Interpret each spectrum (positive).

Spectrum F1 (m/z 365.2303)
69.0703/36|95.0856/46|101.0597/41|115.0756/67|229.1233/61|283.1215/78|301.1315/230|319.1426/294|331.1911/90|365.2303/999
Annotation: Ion formula probably C21H33O5+. This scan alone may not settle the call. Elutes at 3.4 min.

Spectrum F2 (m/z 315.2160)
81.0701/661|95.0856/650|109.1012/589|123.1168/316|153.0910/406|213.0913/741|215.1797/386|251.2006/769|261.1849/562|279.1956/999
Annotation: Ion C17H31O5+, likely [M+H]+ of C17H30O5; structure open. Estimated probability 0.87. Elutes at 3.4 min.
Assigned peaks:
m/z 81.0701 C6H9+
m/z 95.0856 C7H11+
m/z 109.1012 C8H13+
m/z 123.1168 C9H15+
m/z 153.0910 C9H13O2+
m/z 215.1797 C16H23+
m/z 251.2006 C16H27O2+ loss of CH2O2 + H2O
m/z 261.1849 C17H25O2+ loss of 3 H2O
m/z 279.1956 C17H27O3+ loss of 2 H2O
Candidates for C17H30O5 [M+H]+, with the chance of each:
9-oxoheptadecanedioic acid, O=C(O)CCCCCCCC(=O)CCCCCCCC(=O)O (0.20)
O=C(O)CCCCCCCCC(=O)CCCCCCC(=O)O (in silico) (0.04)
other (0.76)

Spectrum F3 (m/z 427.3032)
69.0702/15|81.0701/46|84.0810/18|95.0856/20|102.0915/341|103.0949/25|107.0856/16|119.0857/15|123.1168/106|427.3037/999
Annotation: Ion formula C22H44NaO6+; adduct and structure open. This ion alone may not settle the call. Elutes at 3.4 min.

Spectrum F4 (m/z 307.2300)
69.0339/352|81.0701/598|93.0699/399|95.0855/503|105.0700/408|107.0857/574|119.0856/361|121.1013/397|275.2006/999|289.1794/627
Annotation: Small ions: 107.0857 C8H11+, 105.0700 C8H9+, 95.0855 C7H11+, 93.0699 C7H9+, 81.0701 C6H9+, 69.0339 C4H5O+. Elutes at 3.5 min.

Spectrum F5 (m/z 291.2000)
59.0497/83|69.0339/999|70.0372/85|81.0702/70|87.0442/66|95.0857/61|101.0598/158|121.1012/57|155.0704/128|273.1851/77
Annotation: Small ions: 87.0442 C4H7O2+, 81.0702 C6H9+, 69.0339 C4H5O+, 59.0497 C3H7O+. Elutes at 3.5 min.

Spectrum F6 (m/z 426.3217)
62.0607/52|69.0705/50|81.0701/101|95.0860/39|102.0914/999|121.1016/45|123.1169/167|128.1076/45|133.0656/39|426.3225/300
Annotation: Ion C24H44NO5+, likely [M+H]+ of C24H43NO5; structure open. Estimated probability 0.75. Elutes at 3.5 min.
Assigned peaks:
m/z 62.0607 C2H8NO+
m/z 69.0705 C5H9+
m/z 81.0701 C6H9+
m/z 102.0914 C5H12NO+
m/z 121.1016 C9H13+
m/z 123.1169 C9H15+
m/z 128.1076 C7H14NO+
m/z 426.3225 C24H44NO5+ precursor

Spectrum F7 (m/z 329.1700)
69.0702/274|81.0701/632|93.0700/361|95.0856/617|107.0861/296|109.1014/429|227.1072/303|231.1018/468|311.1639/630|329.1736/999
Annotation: Ion formula probably C18H26NaO4+. This ion alone may not settle the call. Estimated probability 0.55. Elutes at 3.5 min.
Assigned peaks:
m/z 69.0702 C5H9+
m/z 81.0701 C6H9+
m/z 93.0700 C7H9+
m/z 95.0856 C7H11+
m/z 107.0861 C8H11+
m/z 109.1014 C8H13+
m/z 227.1072 C15H15O2+
m/z 231.1018 C14H15O3+ loss of C4H11NaO
m/z 311.1639 C18H24NaO3+ loss of H2O
m/z 329.1736 C18H26NaO4+ precursor

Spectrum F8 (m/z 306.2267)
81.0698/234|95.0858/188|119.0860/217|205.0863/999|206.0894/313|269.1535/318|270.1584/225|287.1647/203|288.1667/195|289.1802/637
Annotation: Ion formula probably C15H32NO5+. This ion alone may not settle the call. Elutes at 3.5 min.

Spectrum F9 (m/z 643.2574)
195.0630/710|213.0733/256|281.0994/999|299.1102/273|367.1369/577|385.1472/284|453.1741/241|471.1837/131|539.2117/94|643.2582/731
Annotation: [M+Na]+ of C28H44O15, probably CC(O)CC(=O)OC(C)CC(=O)OC(C)CC(=O)OC(C)CC(=O)OC(C)CC(=O)OC(C)CC(=O)OC(C)CC(=O)O. Estimated probability 0.80. Elutes at 3.5 min.
Assigned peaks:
m/z 195.0630 C8H12NaO4+
m/z 213.0733 C8H14NaO5+
m/z 281.0994 C12H18NaO6+
m/z 299.1102 C12H20NaO7+
m/z 385.1472 C16H26NaO9+
m/z 643.2582 C28H44NaO15+ precursor
Candidates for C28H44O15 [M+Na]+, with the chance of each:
CC(O)CC(=O)OC(C)CC(=O)OC(C)CC(=O)OC(C)CC(=O)OC(C)CC(=O)OC(C)CC(=O)OC(C)CC(=O)O (0.80)
other (0.20)

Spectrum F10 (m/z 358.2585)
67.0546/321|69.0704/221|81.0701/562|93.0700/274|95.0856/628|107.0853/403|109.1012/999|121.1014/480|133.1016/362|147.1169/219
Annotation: Ion formula probably C19H36NO5+. Estimated probability 0.86. Elutes at 3.5 min.
Assigned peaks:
m/z 67.0546 C5H7+
m/z 69.0704 C5H9+
m/z 81.0701 C6H9+
m/z 93.0700 C7H9+
m/z 95.0856 C7H11+
m/z 107.0853 C8H11+
m/z 109.1012 C8H13+
m/z 121.1014 C9H13+
m/z 133.1016 C10H13+
m/z 147.1169 C11H15+

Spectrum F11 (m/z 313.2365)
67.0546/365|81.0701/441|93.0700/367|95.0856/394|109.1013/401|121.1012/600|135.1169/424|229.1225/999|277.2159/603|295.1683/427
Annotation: Ion C18H33O4+, likely [M+H]+ of C18H32O4; structure open. Estimated probability 0.75. Elutes at 3.5 min.
Assigned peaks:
m/z 67.0546 C5H7+
m/z 81.0701 C6H9+
m/z 93.0700 C7H9+
m/z 95.0856 C7H11+
m/z 109.1013 C8H13+
m/z 121.1012 C9H13+
m/z 135.1169 C10H15+
m/z 277.2159 C18H29O2+ loss of 2 H2O

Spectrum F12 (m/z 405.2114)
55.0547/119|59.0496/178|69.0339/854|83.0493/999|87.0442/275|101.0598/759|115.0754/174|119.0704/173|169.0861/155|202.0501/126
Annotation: Ion formula probably C19H33O9+. Estimated probability 0.51. Elutes at 3.6 min.
Assigned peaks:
m/z 55.0547 C4H7+
m/z 59.0496 C3H7O+
m/z 69.0339 C4H5O+
m/z 83.0493 C5H7O+
m/z 87.0442 C4H7O2+
m/z 101.0598 C5H9O2+
m/z 115.0754 C6H11O2+
m/z 119.0704 C5H11O3+
m/z 169.0861 C9H13O3+

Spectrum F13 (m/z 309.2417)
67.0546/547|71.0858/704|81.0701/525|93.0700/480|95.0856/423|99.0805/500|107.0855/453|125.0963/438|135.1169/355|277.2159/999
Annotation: A weak lead: FA 18:3;O methyl ester, C19H32O3, [M+H]+. Estimated probability 0.62. Elutes at 3.6 min.
Assigned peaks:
m/z 67.0546 C5H7+
m/z 71.0858 C5H11+
m/z 81.0701 C6H9+
m/z 93.0700 C7H9+
m/z 95.0856 C7H11+
m/z 99.0805 C6H11O+
m/z 107.0855 C8H11+
m/z 125.0963 C8H13O+
m/z 135.1169 C10H15+
m/z 277.2159 C18H29O2+ loss of CH4O

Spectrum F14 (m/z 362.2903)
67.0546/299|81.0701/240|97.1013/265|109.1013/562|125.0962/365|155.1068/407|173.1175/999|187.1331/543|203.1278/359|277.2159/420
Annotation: Ion C19H40NO5+, likely [M+NH4]+ of C19H36O5; structure open. Likely class: Fatty Acyls. Estimated probability 0.98. Elutes at 3.6 min.
Assigned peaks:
m/z 67.0546 C5H7+
m/z 81.0701 C6H9+
m/z 97.1013 C7H13+
m/z 109.1013 C8H13+
m/z 125.0962 C8H13O+
m/z 155.1068 C9H15O2+
m/z 173.1175 C9H17O3+
m/z 187.1331 C10H19O3+
m/z 203.1278 C10H19O4+
m/z 277.2159 C18H29O2+ loss of CH11NO3

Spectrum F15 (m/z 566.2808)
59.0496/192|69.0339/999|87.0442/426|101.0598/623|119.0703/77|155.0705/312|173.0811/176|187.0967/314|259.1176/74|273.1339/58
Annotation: Ion formula probably C25H44NO13+. Estimated probability 0.51. Elutes at 3.6 min.
Assigned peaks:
m/z 59.0496 C3H7O+
m/z 69.0339 C4H5O+
m/z 87.0442 C4H7O2+
m/z 101.0598 C5H9O2+
m/z 119.0703 C5H11O3+
m/z 155.0705 C8H11O3+
m/z 173.0811 C8H13O4+
m/z 187.0967 C9H15O4+
m/z 259.1176 C12H19O6+
m/z 273.1339 C13H21O6+

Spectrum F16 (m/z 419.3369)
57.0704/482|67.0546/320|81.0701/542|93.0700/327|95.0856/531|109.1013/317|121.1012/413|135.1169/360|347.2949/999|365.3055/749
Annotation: Ion formula probably C23H47O6+. This ion alone may not settle the call. Estimated probability 0.77. Elutes at 3.6 min.
Assigned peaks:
m/z 57.0704 C4H9+
m/z 67.0546 C5H7+
m/z 81.0701 C6H9+
m/z 93.0700 C7H9+
m/z 95.0856 C7H11+
m/z 109.1013 C8H13+
m/z 121.1012 C9H13+
m/z 135.1169 C10H15+
m/z 347.2949 C23H39O2+ loss of H8O4
m/z 365.3055 C23H41O3+ loss of 3 H2O

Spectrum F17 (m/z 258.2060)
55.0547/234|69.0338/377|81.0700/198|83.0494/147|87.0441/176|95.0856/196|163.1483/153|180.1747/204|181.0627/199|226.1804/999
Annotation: Ion C14H28NO3+, likely [M+H]+ of C14H27NO3; structure open. Estimated probability 0.88. Elutes at 3.6 min.
Assigned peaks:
m/z 55.0547 C4H7+
m/z 69.0338 C4H5O+
m/z 81.0700 C6H9+
m/z 83.0494 C5H7O+
m/z 87.0441 C4H7O2+
m/z 95.0856 C7H11+
m/z 163.1483 C12H19+ loss of C2H9NO3
m/z 180.1747 C12H22N+ loss of C2H6O3
m/z 226.1804 C13H24NO2+ loss of CH4O
Candidates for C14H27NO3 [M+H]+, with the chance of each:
14-amino-14-oxotetradecanoic acid, NC(=O)CCCCCCCCCCCCC(=O)O (in silico) (0.09)
GABA-C10:0, CCCCCCCCCC(=O)NCCCC(=O)O (0.03)
other (0.88)

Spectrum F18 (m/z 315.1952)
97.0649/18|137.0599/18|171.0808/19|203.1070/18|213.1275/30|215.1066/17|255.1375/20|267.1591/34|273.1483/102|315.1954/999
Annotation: Ion C20H27O3+, likely [M+H]+ of C20H26O3; structure open. Likely class: Prenol lipids. Estimated probability 0.84. Elutes at 3.6 min.
Assigned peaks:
m/z 97.0649 C6H9O+
m/z 137.0599 C8H9O2+
m/z 171.0808 C12H11O+
m/z 203.1070 C13H15O2+
m/z 213.1275 C15H17O+
m/z 215.1066 C14H15O2+
m/z 255.1375 C17H19O2+ loss of C3H8O
m/z 273.1483 C17H21O3+ loss of C3H6
m/z 315.1954 C20H27O3+ precursor
Candidates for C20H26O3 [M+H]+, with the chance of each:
Mandarone A, CC(C)c1cc2c(cc1O)C1(C)CCC(=O)C(C)(C)C1CC2=O (0.16)
C=C1C2CC(=O)c3cc(C(C)C)c(O)cc3C2(C)CCC1(C)O (0.08)
CC(C)c1cc2c(cc1O)C1(C)CCCC(C)(C=O)C1CC2=O (0.07)
other (0.69)

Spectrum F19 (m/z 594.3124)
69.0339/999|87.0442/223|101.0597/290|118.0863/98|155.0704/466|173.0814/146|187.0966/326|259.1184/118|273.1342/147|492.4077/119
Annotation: Ion C27H48NO13+, likely [M+NH4]+ of C27H44O13; structure open. Estimated probability 0.74. Elutes at 3.6 min.
Assigned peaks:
m/z 69.0339 C4H5O+
m/z 87.0442 C4H7O2+
m/z 101.0597 C5H9O2+
m/z 155.0704 C8H11O3+
m/z 173.0814 C8H13O4+
m/z 187.0966 C9H15O4+
m/z 259.1184 C12H19O6+
m/z 273.1342 C13H21O6+
Candidates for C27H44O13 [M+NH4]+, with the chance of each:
CC(O)CC(=O)OC(C)CC(=O)OC(C)CC(=O)OC(C)CC(=O)OC(C)CC(=O)OC(C)CC(=O)OC(C)C (in silico) (0.12)
CCOC(=O)CC(C)OC(=O)CC(C)OC(=O)CC(C)OC(=O)CC(C)OC(=O)CC(C)OC(=O)CC(C)OC (in silico) (0.07)
other (0.81)

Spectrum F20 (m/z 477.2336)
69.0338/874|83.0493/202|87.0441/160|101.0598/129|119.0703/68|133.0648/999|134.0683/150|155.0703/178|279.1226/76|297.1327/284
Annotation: Ion C22H37O11+, likely [M+H]+ of C22H36O11; structure open. This scan alone may not settle the call. Estimated probability 0.82. Elutes at 3.6 min.
Assigned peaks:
m/z 69.0338 C4H5O+
m/z 83.0493 C5H7O+
m/z 87.0441 C4H7O2+
m/z 101.0598 C5H9O2+
m/z 119.0703 C5H11O3+
m/z 133.0648 C9H9O+
m/z 155.0703 C8H11O3+
m/z 297.1327 C15H21O6+

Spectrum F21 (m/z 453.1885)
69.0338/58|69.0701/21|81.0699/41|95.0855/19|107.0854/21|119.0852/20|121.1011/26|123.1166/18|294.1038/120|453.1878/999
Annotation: Ion formula C24H30NaO7+; adduct and structure open. This ion alone may not settle the call. Estimated probability 0.95. Elutes at 3.7 min.
Assigned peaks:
m/z 69.0338 C4H5O+
m/z 69.0701 C5H9+
m/z 81.0699 C6H9+
m/z 95.0855 C7H11+
m/z 107.0854 C8H11+
m/z 119.0852 C9H11+
m/z 121.1011 C9H13+
m/z 123.1166 C9H15+
m/z 453.1878 C24H30NaO7+ precursor

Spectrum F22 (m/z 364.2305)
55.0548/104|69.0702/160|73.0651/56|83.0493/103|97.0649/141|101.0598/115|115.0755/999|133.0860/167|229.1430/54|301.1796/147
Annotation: Ion C17H34NO7+, likely [M+NH4]+ of C17H30O7; structure open. This scan alone may not settle the call. Estimated probability 0.71. Elutes at 3.7 min.
Assigned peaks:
m/z 55.0548 C4H7+
m/z 69.0702 C5H9+
m/z 73.0651 C4H9O+
m/z 83.0493 C5H7O+
m/z 97.0649 C6H9O+
m/z 101.0598 C5H9O2+
m/z 115.0755 C6H11O2+
m/z 133.0860 C6H13O3+
m/z 229.1430 C12H21O4+

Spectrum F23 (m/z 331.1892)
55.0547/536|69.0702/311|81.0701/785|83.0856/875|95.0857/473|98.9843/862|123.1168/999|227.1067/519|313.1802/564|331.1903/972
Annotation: Ion C20H27O4+, likely [M+H]+ of C20H26O4; structure open. This scan alone may not settle the call. Estimated probability 0.73. Elutes at 3.7 min.
Assigned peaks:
m/z 55.0547 C4H7+
m/z 69.0702 C5H9+
m/z 81.0701 C6H9+
m/z 83.0856 C6H11+
m/z 95.0857 C7H11+
m/z 123.1168 C9H15+
m/z 227.1067 C15H15O2+
m/z 313.1802 C20H25O3+ loss of H2O
m/z 331.1903 C20H27O4+ precursor

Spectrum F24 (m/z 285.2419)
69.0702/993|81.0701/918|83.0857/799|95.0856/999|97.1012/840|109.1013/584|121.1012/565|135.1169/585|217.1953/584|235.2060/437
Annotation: Ion formula C17H33O3+; adduct and structure open. Estimated probability 1.00. Elutes at 3.7 min.
Assigned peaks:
m/z 69.0702 C5H9+
m/z 81.0701 C6H9+
m/z 83.0857 C6H11+
m/z 95.0856 C7H11+
m/z 97.1012 C7H13+
m/z 109.1013 C8H13+
m/z 121.1012 C9H13+
m/z 135.1169 C10H15+
m/z 217.1953 C16H25+ loss of CH8O3
m/z 235.2060 C16H27O+ loss of CH6O2

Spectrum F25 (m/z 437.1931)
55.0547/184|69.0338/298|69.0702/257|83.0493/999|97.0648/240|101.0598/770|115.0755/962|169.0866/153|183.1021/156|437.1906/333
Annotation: Ion formula probably C24H30NaO6+. This scan alone may not settle the call. Estimated probability 0.70. Elutes at 3.7 min.
Assigned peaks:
m/z 55.0547 C4H7+
m/z 69.0338 C4H5O+
m/z 69.0702 C5H9+
m/z 83.0493 C5H7O+
m/z 97.0648 C6H9O+
m/z 101.0598 C5H9O2+
m/z 115.0755 C6H11O2+
m/z 169.0866 C9H13O3+
m/z 183.1021 C10H15O3+
m/z 437.1906 C24H30NaO6+ precursor
Candidates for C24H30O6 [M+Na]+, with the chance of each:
Eplerenone, COC(=O)C1CC2=CC(=O)CCC2(C)C23OC2CC2(C)C(CCC24CCC(=O)O4)C13 (0.24)
Dimethyldibenzylidene sorbitol, Cc1ccc(C2OC3COC(c4ccc(C)c(C)c4)OC3C(C(O)CO)O2)cc1C (0.04)
other (0.72)

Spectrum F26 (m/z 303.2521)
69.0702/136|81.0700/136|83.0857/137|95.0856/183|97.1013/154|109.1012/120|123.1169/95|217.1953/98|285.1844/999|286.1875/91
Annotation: Ion formula probably C17H35O4+. Elutes at 3.7 min.

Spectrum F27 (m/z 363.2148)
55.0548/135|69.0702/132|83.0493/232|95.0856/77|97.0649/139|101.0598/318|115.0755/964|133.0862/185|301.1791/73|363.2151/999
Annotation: Ion formula probably C21H31O5+. This scan alone may not settle the call. Estimated probability 0.54. Elutes at 3.7 min.
Assigned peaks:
m/z 55.0548 C4H7+
m/z 69.0702 C5H9+
m/z 83.0493 C5H7O+
m/z 95.0856 C7H11+
m/z 97.0649 C6H9O+
m/z 101.0598 C5H9O2+
m/z 115.0755 C6H11O2+
m/z 301.1791 C19H25O3+ loss of C2H6O2
m/z 363.2151 C21H31O5+ precursor

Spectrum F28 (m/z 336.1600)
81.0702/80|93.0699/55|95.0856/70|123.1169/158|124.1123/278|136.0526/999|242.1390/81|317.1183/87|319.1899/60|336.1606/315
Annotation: Ion formula probably C15H27ClNO5+. Estimated probability 0.50. Elutes at 3.8 min.
Assigned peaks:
m/z 81.0702 C6H9+
m/z 93.0699 C7H9+
m/z 95.0856 C7H11+
m/z 123.1169 C9H15+
m/z 124.1123 C8H14N+
m/z 136.0526 C5H11ClNO+
m/z 242.1390 C12H20NO4+ loss of C3H7ClO
m/z 336.1606 C15H27ClNO5+ precursor
Candidates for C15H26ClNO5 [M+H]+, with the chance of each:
CC1(C)CC(OC(=O)CCC(=O)O)CC(C)(C)N1OCCCl (in silico) (0.15)
other (0.85)

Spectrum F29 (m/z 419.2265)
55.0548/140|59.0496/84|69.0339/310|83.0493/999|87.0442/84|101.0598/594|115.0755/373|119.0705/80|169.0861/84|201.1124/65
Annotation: Ion C20H35O9+, likely [M+H]+ of C20H34O9; structure open. Estimated probability 0.82. Elutes at 3.8 min.
Assigned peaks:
m/z 55.0548 C4H7+
m/z 59.0496 C3H7O+
m/z 69.0339 C4H5O+
m/z 83.0493 C5H7O+
m/z 87.0442 C4H7O2+
m/z 101.0598 C5H9O2+
m/z 115.0755 C6H11O2+
m/z 119.0705 C5H11O3+
m/z 169.0861 C9H13O3+
m/z 201.1124 C10H17O4+

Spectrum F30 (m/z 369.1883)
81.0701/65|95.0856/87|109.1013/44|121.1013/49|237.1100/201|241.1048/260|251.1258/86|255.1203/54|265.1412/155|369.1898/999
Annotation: Small ions: 121.1013 C9H13+, 109.1013 C8H13+, 95.0856 C7H11+, 81.0701 C6H9+. Candidate ion formulas, none certain: C17H30NaO7+ (93% of fragment height). Elutes at 3.8 min.

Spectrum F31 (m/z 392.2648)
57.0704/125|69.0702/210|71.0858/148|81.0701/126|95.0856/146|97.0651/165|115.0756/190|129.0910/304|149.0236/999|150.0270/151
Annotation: Ion formula probably C19H38NO7+. Estimated probability 0.51. Elutes at 3.8 min.
Assigned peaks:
m/z 57.0704 C4H9+
m/z 69.0702 C5H9+
m/z 71.0858 C5H11+
m/z 81.0701 C6H9+
m/z 95.0856 C7H11+
m/z 97.0651 C6H9O+
m/z 115.0756 C6H11O2+
m/z 129.0910 C7H13O2+
m/z 149.0236 C8H5O3+

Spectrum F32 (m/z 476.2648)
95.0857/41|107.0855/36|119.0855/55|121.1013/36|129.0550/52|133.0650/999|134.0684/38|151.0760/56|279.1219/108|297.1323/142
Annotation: Ion formula probably C26H38NO7+. Estimated probability 0.52. Elutes at 3.8 min.
Assigned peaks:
m/z 95.0857 C7H11+
m/z 119.0855 C9H11+
m/z 129.0550 C6H9O3+
m/z 133.0650 C9H9O+
m/z 151.0760 C9H11O2+
m/z 279.1219 C15H19O5+
m/z 297.1323 C15H21O6+

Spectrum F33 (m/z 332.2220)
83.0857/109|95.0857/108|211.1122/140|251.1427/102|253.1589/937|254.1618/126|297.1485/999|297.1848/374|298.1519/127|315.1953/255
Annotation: Ion formula probably C20H30NO3+. Estimated probability 0.84. Elutes at 3.8 min.
Assigned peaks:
m/z 83.0857 C6H11+
m/z 95.0857 C7H11+
m/z 251.1427 C18H19O+ loss of C2H11NO2
m/z 253.1589 C18H21O+ loss of C2H9NO2
m/z 297.1848 C20H25O2+ loss of H2O + NH3
m/z 315.1953 C20H27O3+ loss of NH3

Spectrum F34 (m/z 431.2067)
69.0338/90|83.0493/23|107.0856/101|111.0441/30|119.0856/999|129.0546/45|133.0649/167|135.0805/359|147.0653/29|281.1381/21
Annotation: Ion formula probably C24H31O7+. Estimated probability 0.58. Elutes at 3.8 min.
Assigned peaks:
m/z 69.0338 C4H5O+
m/z 107.0856 C8H11+
m/z 119.0856 C9H11+
m/z 129.0546 C6H9O3+
m/z 133.0649 C9H9O+
m/z 135.0805 C9H11O+

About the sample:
Source given for the study: environmental samples
Instrument: Q Exactive
Preparation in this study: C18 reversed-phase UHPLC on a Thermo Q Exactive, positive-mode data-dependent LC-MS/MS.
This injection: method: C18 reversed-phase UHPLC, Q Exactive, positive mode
Title: EMP 500 Metabolomics
